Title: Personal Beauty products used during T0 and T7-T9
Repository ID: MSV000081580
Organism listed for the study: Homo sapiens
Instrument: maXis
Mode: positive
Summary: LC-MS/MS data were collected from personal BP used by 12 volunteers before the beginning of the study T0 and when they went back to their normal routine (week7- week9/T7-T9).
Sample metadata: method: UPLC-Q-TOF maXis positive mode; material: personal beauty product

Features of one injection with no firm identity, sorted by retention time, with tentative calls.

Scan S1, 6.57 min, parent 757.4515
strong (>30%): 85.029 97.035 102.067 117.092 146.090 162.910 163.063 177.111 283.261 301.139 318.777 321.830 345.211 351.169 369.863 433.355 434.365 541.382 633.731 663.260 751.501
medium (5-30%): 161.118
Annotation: Low-mass fragments fit 117.092 C6H13O2+, 85.029 C4H5O2+. Formula: undetermined. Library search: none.

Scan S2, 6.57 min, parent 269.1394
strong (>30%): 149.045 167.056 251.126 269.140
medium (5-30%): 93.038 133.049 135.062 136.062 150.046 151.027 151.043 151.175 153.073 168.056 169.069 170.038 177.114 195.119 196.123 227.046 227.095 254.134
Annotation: Ion formula probably C14H21O5+. This spectrum alone may not be enough to confirm it.

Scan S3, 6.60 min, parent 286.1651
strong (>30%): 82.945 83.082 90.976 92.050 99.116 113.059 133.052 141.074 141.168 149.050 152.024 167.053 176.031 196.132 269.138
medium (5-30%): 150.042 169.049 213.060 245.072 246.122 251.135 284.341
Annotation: Losses from the precursor: NH3 to 269.138. Low-mass fragments fit 99.116 C7H15+, 92.050 C6H6N+. Formula: undetermined. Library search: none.
